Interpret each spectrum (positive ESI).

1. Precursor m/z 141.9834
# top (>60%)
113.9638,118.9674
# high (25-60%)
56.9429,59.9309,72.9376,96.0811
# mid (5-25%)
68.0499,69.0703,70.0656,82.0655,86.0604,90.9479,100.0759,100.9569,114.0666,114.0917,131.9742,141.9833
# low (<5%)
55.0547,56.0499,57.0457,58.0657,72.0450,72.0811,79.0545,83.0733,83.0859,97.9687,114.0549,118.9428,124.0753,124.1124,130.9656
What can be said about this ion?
Unknown. RT 2299 s.

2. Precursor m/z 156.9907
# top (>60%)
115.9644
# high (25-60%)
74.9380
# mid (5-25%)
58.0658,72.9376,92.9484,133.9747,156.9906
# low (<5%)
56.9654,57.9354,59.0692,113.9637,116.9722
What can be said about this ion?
Reads as inorganic or metal-containing ion. RT 2289 s.

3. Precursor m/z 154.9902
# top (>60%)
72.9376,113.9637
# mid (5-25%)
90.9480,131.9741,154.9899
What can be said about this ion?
Reads as inorganic or metal-containing ion. RT 2285 s.

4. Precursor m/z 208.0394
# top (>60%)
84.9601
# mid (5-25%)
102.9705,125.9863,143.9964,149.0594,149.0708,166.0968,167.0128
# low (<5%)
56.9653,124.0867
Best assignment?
Reads as inorganic or metal-containing ion. RT 2294 s.

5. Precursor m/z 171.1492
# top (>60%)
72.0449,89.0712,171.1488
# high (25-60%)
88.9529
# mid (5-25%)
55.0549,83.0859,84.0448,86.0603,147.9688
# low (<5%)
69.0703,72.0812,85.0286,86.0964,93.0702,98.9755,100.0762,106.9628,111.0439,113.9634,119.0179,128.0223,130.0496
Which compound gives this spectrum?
Tentatively 3-Cyclohexyl-1,1-dimethylurea, CN(C)C(=O)NC1CCCCC1 (C9H18N2O, [M+H]+). RT 2295 s.
Annotated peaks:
  55.0549 C4H7+
  72.0449 C3H6NO+ (C6H13N lost)
  83.0859 C6H11+ (C3H8N2O lost)
  84.0448 C4H6NO+ (C5H13N lost)
  86.0603 C4H8NO+ (C5H11N lost)
  89.0712 C3H9N2O+ (C6H10 lost)
  171.1488 C9H19N2O+ (precursor)
Structure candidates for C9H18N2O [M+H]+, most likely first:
  3-Cyclohexyl-1,1-dimethylurea, CN(C)C(=O)NC1CCCCC1 0.56
  something else 0.44

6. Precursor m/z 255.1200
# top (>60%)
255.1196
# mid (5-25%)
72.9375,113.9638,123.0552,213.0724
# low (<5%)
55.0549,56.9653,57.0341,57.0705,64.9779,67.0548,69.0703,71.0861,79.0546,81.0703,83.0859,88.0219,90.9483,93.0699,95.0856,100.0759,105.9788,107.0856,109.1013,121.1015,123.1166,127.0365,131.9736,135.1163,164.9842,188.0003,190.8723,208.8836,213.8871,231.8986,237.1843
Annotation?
Losses from the precursor: C3H6 to 213.0724. Small ions: 123.1166 C9H15+, 123.0552 C6H7N2O+, 109.1013 C8H13+, 100.0759 C5H10NO+, 95.0856 C7H11+, 93.0699 C7H9+, 83.0859 C6H11+, 81.0703 C6H9+, 79.0546 C6H7+, 69.0703 C5H9+. RT 2286 s.

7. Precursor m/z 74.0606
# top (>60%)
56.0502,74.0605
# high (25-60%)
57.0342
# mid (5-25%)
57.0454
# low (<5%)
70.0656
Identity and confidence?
Best ion formula, uncertain: C3H8NO+. RT 2296 s.
Annotated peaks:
  56.0502 C3H6N+ (H2O lost)
  57.0342 C3H5O+ (NH3 lost)
  74.0605 C3H8NO+ (precursor)
Structure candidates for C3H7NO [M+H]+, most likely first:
  2-aminoprop-2-en-1-ol, C=C(N)CO 0.09
  N-Methylacetamide, CNC(C)=O 0.08
  Propanamide, CCC(N)=O 0.07
  Aminoacetone, CC(=O)CN 0.06
  3-aminoprop-2-en-1-ol, NC=CCO 0.06
  something else 0.64

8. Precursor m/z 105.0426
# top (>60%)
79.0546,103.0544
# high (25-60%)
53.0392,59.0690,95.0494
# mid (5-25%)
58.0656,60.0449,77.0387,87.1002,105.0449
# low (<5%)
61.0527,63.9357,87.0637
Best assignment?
Small ions: 60.0449 C2H6NO+. RT 2285 s.

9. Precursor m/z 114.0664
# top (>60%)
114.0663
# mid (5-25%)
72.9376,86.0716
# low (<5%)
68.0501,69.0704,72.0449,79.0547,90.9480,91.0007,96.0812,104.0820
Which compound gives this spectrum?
Best ion formula, uncertain: C4H8N3O+. RT 2293 s.

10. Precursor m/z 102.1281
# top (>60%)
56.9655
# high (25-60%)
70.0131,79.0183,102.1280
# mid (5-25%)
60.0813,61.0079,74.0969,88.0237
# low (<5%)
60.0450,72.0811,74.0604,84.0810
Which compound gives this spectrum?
Small ions: 74.0969 C4H12N+. RT 2288 s.

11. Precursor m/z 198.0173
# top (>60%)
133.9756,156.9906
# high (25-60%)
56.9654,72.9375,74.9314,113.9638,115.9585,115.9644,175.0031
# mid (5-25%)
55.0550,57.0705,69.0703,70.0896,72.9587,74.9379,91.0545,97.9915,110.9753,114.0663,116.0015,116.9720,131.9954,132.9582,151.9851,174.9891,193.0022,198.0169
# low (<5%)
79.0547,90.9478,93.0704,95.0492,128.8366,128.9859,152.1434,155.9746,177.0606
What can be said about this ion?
Likely calcium adduct ion: CaC5H11O4Na+. RT 2294 s.

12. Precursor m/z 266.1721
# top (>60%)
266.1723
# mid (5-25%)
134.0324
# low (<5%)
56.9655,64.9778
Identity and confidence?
The ion is C13H25NNaO3+. Another ion of the same compound would help confirm this. RT 2292 s.

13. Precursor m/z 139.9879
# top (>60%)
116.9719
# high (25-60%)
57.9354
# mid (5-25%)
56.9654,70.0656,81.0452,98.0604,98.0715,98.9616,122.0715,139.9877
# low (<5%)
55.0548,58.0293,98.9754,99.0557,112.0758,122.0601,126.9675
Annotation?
No annotation. RT 2300 s.

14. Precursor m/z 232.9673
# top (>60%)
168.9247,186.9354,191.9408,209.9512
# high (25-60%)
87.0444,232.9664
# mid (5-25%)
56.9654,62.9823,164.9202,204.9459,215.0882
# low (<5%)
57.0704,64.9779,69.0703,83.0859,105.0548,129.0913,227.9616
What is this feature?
Reads as inorganic or metal-containing ion. RT 2295 s.

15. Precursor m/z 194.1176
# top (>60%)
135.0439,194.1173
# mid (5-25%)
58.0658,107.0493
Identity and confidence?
Tentatively (4-carboxyphenyl)methyl-trimethylazanium, C[N+](C)(C)Cc1ccc(C(=O)O)cc1 (C11H16NO2, [M]+). RT 2293 s.
Annotated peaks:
  58.0658 C3H8N+
  107.0493 C7H7O+ (C4H9NO lost)
  135.0439 C8H7O2+ (C3H9N lost)
  194.1173 C11H16NO2+ (precursor)
Structure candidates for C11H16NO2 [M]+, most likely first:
  (4-carboxyphenyl)methyl-trimethylazanium, C[N+](C)(C)Cc1ccc(C(=O)O)cc1 0.58
  (3-carboxyphenyl)methyl-trimethylazanium, C[N+](C)(C)Cc1cccc(C(=O)O)c1 0.06
  something else 0.36

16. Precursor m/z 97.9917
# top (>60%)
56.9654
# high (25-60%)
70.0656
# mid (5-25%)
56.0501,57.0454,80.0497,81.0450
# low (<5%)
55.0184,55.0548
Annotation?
Reads as inorganic or metal-containing ion. A better scan would help confirm this. RT 2285 s.

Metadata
MS platform: Q Exactive Plus
Study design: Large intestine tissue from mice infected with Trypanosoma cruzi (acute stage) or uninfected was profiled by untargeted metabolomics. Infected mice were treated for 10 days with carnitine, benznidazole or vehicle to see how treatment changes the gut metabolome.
Run type: blank
Method: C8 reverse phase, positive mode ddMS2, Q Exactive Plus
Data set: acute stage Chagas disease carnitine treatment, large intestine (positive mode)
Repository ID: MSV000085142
